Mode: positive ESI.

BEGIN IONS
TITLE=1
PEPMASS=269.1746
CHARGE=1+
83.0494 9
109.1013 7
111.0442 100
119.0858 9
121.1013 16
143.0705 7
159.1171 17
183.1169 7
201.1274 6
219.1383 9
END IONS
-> Likely formula C15H24O4 ([M+H]+, ion C15H25O4+). Observed at 518 s.
Peak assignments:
  219.1383 C14H19O2+ (loss of CH6O2)
  201.1274 C14H17O+ (loss of CH8O3)
  183.1169 C14H15+ (loss of CH10O4)
  159.1171 C12H15+
  143.0705 C7H11O3+
  121.1013 C9H13+
  119.0858 C9H11+
  111.0442 C6H7O2+
  109.1013 C8H13+
  83.0494 C5H7O+

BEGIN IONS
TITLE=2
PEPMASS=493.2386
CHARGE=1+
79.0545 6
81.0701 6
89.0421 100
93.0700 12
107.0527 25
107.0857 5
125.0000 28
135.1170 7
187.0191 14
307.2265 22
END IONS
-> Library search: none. No formula scored well. Small ions: 135.1170 C10H15+, 107.0857 C8H11+, 93.0700 C7H9+, 81.0701 C6H9+, 79.0545 C6H7+. Observed at 553 s.

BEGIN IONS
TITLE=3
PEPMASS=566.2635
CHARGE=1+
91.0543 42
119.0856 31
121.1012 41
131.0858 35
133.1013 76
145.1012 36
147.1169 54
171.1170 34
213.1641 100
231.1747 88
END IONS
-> Tentatively the lipid SQMG 16:4 (C25H40O11S, [M+NH4]+). Observed at 520 s.
Peak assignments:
  231.1747 C16H23O+
  213.1641 C16H21+
  171.1170 C13H15+
  147.1169 C11H15+
  145.1012 C11H13+
  133.1013 C10H13+
  131.0858 C10H11+
  121.1012 C9H13+
  119.0856 C9H11+
  91.0543 C7H7+

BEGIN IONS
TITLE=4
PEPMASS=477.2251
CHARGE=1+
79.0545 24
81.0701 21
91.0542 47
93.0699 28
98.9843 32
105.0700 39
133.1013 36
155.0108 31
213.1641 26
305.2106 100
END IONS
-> Likely the lipid LPG 16:4 (C22H37O9P, [M+H]+). Observed at 530 s.
Peak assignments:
  305.2106 C19H29O3+
  213.1641 C16H21+
  155.0108 C3H8O5P+
  133.1013 C10H13+
  105.0700 C8H9+
  98.9843 H4O4P+
  93.0699 C7H9+
  91.0542 C7H7+
  81.0701 C6H9+
  79.0545 C6H7+

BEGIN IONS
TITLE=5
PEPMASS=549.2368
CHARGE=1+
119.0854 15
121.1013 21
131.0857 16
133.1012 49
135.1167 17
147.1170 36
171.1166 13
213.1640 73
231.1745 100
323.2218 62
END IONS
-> Tentatively the lipid SQMG 16:4 (C25H40O11S, [M+H]+). Observed at 519 s.
Peak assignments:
  323.2218 C19H31O4+
  231.1745 C16H23O+
  213.1640 C16H21+
  171.1166 C13H15+
  147.1170 C11H15+
  135.1167 C10H15+
  133.1012 C10H13+
  131.0857 C10H11+
  121.1013 C9H13+
  119.0854 C9H11+

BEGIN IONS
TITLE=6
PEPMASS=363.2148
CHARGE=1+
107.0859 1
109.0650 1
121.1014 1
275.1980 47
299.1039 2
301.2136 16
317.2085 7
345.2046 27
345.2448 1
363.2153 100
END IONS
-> Likely formula C19H32O5 ([M+Na]+, ion C19H32NaO5+). Observed at 557 s.
Peak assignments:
  363.2153 C19H32NaO5+ (precursor)
  345.2046 C19H30NaO4+ (loss of H2O)
  317.2085 C18H30NaO3+ (loss of CH2O2)
  301.2136 C18H30NaO2+ (loss of CH2O3)
  275.1980 C16H28NaO2+ (loss of C3H4O3)

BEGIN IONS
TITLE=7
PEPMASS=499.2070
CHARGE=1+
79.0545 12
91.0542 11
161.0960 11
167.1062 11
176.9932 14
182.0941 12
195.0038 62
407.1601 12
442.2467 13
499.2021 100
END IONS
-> Likely the lipid LPG 16:4 (C22H37O9P, [M+Na]+). This ion alone may not settle the call. Observed at 531 s.
Peak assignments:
  499.2021 C22H37NaO9P+ (precursor)
  407.1601 C19H29NaO6P+ (loss of C3H8O3)
  195.0038 C3H9NaO6P+
  182.0941 C10H14O3+•
  176.9932 C3H7NaO5P+
  167.1062 C10H15O2+
  161.0960 C11H13O+
  91.0542 C7H7+
  79.0545 C6H7+

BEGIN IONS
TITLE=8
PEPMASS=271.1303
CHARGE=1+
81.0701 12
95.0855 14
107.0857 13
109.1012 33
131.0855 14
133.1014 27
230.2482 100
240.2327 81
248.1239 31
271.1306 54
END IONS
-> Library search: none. No formula scored well. Small ions: 133.1014 C10H13+, 131.0855 C10H11+, 109.1012 C8H13+, 107.0857 C8H11+, 95.0855 C7H11+, 81.0701 C6H9+. Observed at 525 s.

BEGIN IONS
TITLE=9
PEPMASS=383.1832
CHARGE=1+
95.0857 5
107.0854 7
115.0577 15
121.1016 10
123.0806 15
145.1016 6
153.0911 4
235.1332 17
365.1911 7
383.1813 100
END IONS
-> Likely formula C21H28O5 ([M+Na]+, ion C21H28NaO5+). Observed at 527 s.
Peak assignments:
  383.1813 C21H28NaO5+ (precursor)
  235.1332 C14H19O3+
  153.0911 C9H13O2+
  145.1016 C11H13+
  123.0806 C8H11O+
  121.1016 C9H13+
  107.0854 C8H11+
  95.0857 C7H11+
Chance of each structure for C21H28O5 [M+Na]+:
  Cortisone, CC12CCC(=O)C=C1CCC1C2C(=O)CC2(C)C1CCC2(O)C(=O)CO, p=18%
  aldosterone hemiacetal, CC12CCC(=O)C=C1CCC1C2C2CC3(C(O)O2)C(C(=O)CO)CCC13, p=10%
  Roxibolone, CC12C=C(C(=O)O)C(=O)C=C1CCC1C2C(O)CC2(C)C1CCC2(C)O, p=4%
  something else, p=68%

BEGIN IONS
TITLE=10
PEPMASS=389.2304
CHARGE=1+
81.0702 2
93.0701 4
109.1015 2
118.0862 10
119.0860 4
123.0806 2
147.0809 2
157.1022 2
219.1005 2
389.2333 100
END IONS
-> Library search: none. No formula scored well. Small ions: 123.0806 C8H11O+, 119.0860 C9H11+, 118.0862 C5H12NO2+, 109.1015 C8H13+, 93.0701 C7H9+, 81.0702 C6H9+. Observed at 558 s.

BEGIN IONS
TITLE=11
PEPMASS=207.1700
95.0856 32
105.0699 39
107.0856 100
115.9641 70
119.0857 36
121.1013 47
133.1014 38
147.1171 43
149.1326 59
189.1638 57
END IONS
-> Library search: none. No formula scored well. Observed at 562 s.

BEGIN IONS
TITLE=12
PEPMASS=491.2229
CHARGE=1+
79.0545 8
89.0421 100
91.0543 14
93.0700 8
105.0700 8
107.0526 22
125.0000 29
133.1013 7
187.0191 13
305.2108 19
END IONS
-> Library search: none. No formula scored well. Small ions: 133.1013 C10H13+, 105.0700 C8H9+, 93.0700 C7H9+, 91.0543 C7H7+, 79.0545 C6H7+. Observed at 525 s.

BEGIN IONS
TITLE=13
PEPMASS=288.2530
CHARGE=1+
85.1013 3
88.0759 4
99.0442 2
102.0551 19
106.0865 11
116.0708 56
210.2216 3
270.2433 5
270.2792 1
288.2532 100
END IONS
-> Tentatively 2-(dodecylamino)-3-hydroxybutanoic acid, CCCCCCCCCCCCNC(C(=O)O)C(C)O or a related isomer (C16H33NO3, [M+H]+). Observed at 543 s.
Peak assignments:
  288.2532 C16H34NO3+ (precursor)
  270.2433 C16H32NO2+ (loss of H2O)
  210.2216 C14H28N+ (loss of C2H6O3)
  116.0708 C5H10NO2+
  106.0865 C4H12NO2+
  102.0551 C4H8NO2+
  88.0759 C4H10NO+
  85.1013 C6H13+
Chance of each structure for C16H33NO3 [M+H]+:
  2-(dodecylamino)-3-hydroxybutanoic acid, CCCCCCCCCCCCNC(C(=O)O)C(C)O, p=58%
  something else, p=42%

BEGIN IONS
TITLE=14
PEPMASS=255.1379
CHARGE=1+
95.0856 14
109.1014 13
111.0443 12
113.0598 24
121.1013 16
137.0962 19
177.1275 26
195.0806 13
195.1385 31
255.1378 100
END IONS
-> Composition C17H19O2+; not identified further. Observed at 532 s.
Peak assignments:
  255.1378 C17H19O2+ (precursor)
  195.0806 C14H11O+ (loss of C3H8O)
  137.0962 C9H13O+
  121.1013 C9H13+
  113.0598 C6H9O2+
  111.0443 C6H7O2+
  109.1014 C8H13+
  95.0856 C7H11+

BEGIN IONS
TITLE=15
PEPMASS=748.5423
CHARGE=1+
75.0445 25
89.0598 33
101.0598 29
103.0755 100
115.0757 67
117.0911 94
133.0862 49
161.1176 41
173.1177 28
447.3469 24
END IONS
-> Likely formula C36H74O14 ([M+NH4]+, ion C36H78NO14+). Observed at 533 s.
Peak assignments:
  173.1177 C9H17O3+
  161.1176 C8H17O3+
  133.0862 C6H13O3+
  117.0911 C6H13O2+
  115.0757 C6H11O2+
  103.0755 C5H11O2+
  101.0598 C5H9O2+
  89.0598 C4H9O2+
  75.0445 C3H7O2+

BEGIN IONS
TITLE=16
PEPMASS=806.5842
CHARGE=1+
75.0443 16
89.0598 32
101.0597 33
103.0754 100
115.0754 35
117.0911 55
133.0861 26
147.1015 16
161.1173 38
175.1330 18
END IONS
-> Ion formula probably C39H84NO15+. Observed at 564 s.
Peak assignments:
  175.1330 C9H19O3+
  161.1173 C8H17O3+
  147.1015 C7H15O3+
  133.0861 C6H13O3+
  117.0911 C6H13O2+
  115.0754 C6H11O2+
  103.0754 C5H11O2+
  101.0597 C5H9O2+
  89.0598 C4H9O2+
  75.0443 C3H7O2+

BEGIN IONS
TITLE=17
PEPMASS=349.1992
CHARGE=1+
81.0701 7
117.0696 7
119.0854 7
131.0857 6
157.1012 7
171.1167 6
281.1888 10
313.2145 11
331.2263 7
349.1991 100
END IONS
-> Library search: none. No formula scored well. Small ions: 171.1167 C13H15+, 157.1012 C12H13+, 131.0857 C10H11+, 119.0854 C9H11+, 117.0696 C9H9+, 81.0701 C6H9+. Observed at 522 s.

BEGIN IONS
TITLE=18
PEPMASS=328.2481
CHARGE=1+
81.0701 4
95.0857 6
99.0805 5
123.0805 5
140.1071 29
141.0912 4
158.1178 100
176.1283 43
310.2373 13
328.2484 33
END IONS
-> [M+H]+ of C18H33NO4; probably CC(C)CC1NC(=O)CCCCCCCC(C)OC(=O)CC1O or a near isomer. Observed at 534 s.
Peak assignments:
  328.2484 C18H34NO4+ (precursor)
  310.2373 C18H32NO3+ (loss of H2O)
  176.1283 C8H18NO3+
  158.1178 C8H16NO2+
  141.0912 C8H13O2+
  140.1071 C8H14NO+
  123.0805 C8H11O+
  99.0805 C6H11O+
  95.0857 C7H11+
Chance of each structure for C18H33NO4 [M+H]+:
  CC(C)CC1NC(=O)CCCCCCCC(C)OC(=O)CC1O, p=32%
  something else, p=68%

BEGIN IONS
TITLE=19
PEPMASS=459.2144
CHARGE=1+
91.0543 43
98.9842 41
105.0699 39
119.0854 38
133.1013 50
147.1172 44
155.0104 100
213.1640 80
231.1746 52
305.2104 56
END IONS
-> Tentatively the lipid LPG 16:4 (C22H37O9P, [M+H-H2O]+). Observed at 530 s.
Peak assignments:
  305.2104 C19H29O3+
  231.1746 C16H23O+
  213.1640 C16H21+
  155.0104 C3H8O5P+
  147.1172 C11H15+
  133.1013 C10H13+
  119.0854 C9H11+
  105.0699 C8H9+
  98.9842 H4O4P+
  91.0543 C7H7+

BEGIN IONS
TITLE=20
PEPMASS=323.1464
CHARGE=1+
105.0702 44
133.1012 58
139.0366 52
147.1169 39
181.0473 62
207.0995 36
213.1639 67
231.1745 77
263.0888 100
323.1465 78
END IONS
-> Likely formula C15H24O6 ([M+Na]+, ion C15H24NaO6+). Observed at 518 s.
Peak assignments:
  323.1465 C15H24NaO6+ (precursor)
  263.0888 C12H16NaO5+ (loss of C3H8O)
  207.0995 C10H16NaO3+
  181.0473 C7H10NaO4+
  147.1169 C11H15+
  139.0366 C5H8NaO3+
  133.1012 C10H13+
  105.0702 C8H9+

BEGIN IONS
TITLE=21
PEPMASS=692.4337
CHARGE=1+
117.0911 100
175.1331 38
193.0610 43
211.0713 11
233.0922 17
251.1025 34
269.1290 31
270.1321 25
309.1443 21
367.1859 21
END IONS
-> Ion formula probably C33H62N3O12+. Observed at 543 s.
Peak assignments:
  367.1859 C18H27N2O6+
  309.1443 C15H21N2O5+
  269.1290 C16H17N2O2+
  251.1025 C12H15N2O4+
  233.0922 C12H13N2O3+
  211.0713 C9H11N2O4+
  193.0610 C9H9N2O3+
  175.1331 C9H19O3+
  117.0911 C6H13O2+

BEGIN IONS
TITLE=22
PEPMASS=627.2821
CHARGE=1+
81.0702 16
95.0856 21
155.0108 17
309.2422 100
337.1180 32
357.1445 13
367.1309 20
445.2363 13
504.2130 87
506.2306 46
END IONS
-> Likely formula C35H38N4O7 ([M+H]+, ion C35H39N4O7+). Likely class: Tetrapyrroles and derivatives. Observed at 556 s.
Peak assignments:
  504.2130 C28H30N3O6+
  367.1309 C20H19N2O5+
  357.1445 C19H21N2O5+
  337.1180 C19H17N2O4+
  95.0856 C7H11+
  81.0702 C6H9+
Chance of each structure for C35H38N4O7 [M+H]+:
  C=CC1=C(C)C(CC2=NC(=C3C4=NC(=Cc5[nH]c(C=O)c(C)c5CC)C(C)=C4C(=O)C3C(=O)OC)C(CCC(=O)O)C2C)NC1=O, p=19%
  something else, p=81%

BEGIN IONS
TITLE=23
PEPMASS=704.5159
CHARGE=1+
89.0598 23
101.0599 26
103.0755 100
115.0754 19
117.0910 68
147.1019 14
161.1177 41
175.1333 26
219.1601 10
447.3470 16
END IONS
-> Likely formula C34H70O13 ([M+NH4]+, ion C34H74NO13+). Observed at 539 s.
Peak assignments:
  219.1601 C11H23O4+
  175.1333 C9H19O3+
  161.1177 C8H17O3+
  147.1019 C7H15O3+
  117.0910 C6H13O2+
  115.0754 C6H11O2+
  103.0755 C5H11O2+
  101.0599 C5H9O2+
  89.0598 C4H9O2+

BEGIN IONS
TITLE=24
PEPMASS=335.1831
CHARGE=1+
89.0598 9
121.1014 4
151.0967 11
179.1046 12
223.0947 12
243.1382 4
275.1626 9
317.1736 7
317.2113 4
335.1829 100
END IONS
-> Likely formula C17H28O5 ([M+Na]+, ion C17H28NaO5+). Observed at 530 s.
Peak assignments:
  335.1829 C17H28NaO5+ (precursor)
  317.1736 C17H26NaO4+ (loss of H2O)
  275.1626 C15H24NaO3+ (loss of C2H4O2)
  243.1382 C16H19O2+ (loss of CH9NaO3)
  223.0947 C10H16NaO4+
  179.1046 C9H16NaO2+
  151.0967 C6H15O4+
  121.1014 C9H13+

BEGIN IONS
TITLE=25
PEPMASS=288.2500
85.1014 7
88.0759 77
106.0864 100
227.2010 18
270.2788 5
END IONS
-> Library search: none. No formula scored well. Small ions: 88.0759 C4H10NO+, 85.1014 C6H13+. Observed at 551 s.

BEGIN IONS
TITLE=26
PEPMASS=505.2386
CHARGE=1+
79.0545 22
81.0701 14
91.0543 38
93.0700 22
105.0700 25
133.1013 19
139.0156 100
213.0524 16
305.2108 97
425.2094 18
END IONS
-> Ion formula probably C25H38NaO9+. This ion alone may not settle the call. Observed at 524 s.
Peak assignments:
  305.2108 C19H29O3+
  213.0524 C11H10NaO3+
  133.1013 C10H13+
  105.0700 C8H9+
  93.0700 C7H9+
  91.0543 C7H7+
  81.0701 C6H9+
  79.0545 C6H7+

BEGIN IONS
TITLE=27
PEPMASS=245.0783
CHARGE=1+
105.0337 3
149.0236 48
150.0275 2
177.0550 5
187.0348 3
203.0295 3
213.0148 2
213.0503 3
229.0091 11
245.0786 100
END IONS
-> [M+Na]+ of C12H14O4, probably Diethyl phthalate, CCOC(=O)c1ccccc1C(=O)OCC. Observed at 536 s.
Peak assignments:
  245.0786 C12H14NaO4+ (precursor)
  177.0550 C10H9O3+ (*C(=O)c1ccccc1C(=O)OCC)
  149.0236 C8H5O3+ (loss of C4H9NaO)
  105.0337 C7H5O+ benzoyl
Chance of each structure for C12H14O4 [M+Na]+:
  Diethyl phthalate, CCOC(=O)c1ccccc1C(=O)OCC, p=80%
  3,3-diethoxy-2-benzofuran-1-one, CCOC1(OCC)OC(=O)c2ccccc21, p=9%
  diethyl benzene-1,4-dicarboxylate, CCOC(=O)c1ccc(C(=O)OCC)cc1, p=4%
  diethyl (2E,6E)-octa-2,6-dien-4-ynedioate, CCOC(=O)C=CC#CC=CC(=O)OCC, p=3%
  something else, p=4%

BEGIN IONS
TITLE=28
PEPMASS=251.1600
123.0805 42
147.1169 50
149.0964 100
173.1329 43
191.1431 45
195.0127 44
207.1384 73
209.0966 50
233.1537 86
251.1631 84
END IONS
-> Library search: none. No formula scored well. Small ions: 173.1329 C13H17+. Observed at 534 s.

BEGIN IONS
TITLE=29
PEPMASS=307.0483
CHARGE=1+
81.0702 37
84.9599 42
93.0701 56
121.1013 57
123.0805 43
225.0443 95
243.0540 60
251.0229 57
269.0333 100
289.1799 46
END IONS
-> Reads as metal adduct ion. This scan alone may not settle the call. Observed at 538 s.

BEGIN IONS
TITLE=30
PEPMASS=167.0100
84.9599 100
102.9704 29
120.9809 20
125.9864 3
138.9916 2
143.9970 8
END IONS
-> Likely calcium adduct ion: CaC3H8N2O2Na+. Observed at 554 s.

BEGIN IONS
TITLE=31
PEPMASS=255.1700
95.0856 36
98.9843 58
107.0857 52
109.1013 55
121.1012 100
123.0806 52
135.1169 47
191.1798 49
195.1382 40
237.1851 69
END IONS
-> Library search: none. No formula scored well. Small ions: 135.1169 C10H15+, 123.0806 C8H11O+, 121.1012 C9H13+, 109.1013 C8H13+, 107.0857 C8H11+, 95.0856 C7H11+. Observed at 558 s.

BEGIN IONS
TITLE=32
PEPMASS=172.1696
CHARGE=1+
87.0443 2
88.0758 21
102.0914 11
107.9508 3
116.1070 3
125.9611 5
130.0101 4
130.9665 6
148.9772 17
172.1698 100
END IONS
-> Likely formula C10H21NO ([M+H]+, ion C10H22NO+). Observed at 542 s.
Peak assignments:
  172.1698 C10H22NO+ (precursor)
  116.1070 C6H14NO+ (loss of C4H8)
  102.0914 C5H12NO+ (loss of C5H10)
  88.0758 C4H10NO+ (loss of C6H12)
Chance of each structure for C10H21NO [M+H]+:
  N,N-Dimethyloctanamide, CCCCCCCC(=O)N(C)C, p=21%
  Decanamide, CCCCCCCCCC(N)=O, p=8%
  N-ethyloctanamide, CCCCCCCC(=O)NCC, p=3%
  something else, p=68%

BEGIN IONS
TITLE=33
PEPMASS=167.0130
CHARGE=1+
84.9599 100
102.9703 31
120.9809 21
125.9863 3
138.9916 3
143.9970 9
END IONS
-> Reads as inorganic or metal-containing ion. Observed at 524 s.

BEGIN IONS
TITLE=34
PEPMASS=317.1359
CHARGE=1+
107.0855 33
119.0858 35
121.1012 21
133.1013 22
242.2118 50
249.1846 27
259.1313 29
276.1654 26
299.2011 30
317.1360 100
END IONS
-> Likely formula C16H22O5 ([M+Na]+, ion C16H22NaO5+). Observed at 559 s.
Peak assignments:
  317.1360 C16H22NaO5+ (precursor)
  259.1313 C14H20NaO3+ (loss of C2H2O2)
  133.1013 C10H13+
  121.1012 C9H13+
  119.0858 C9H11+
  107.0855 C8H11+

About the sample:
Organism: Pseudo-nitzschia delicatissima
Mass spectrometer: Q-Exactive
Preparation in this study: Solid phase extraction (PPL) of water, eluted with methanol; reverse phase C18 LC-MS, Q Exactive, positive electrospray.
This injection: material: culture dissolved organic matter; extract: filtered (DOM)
Project: Pseudonitzschia Metabolomes
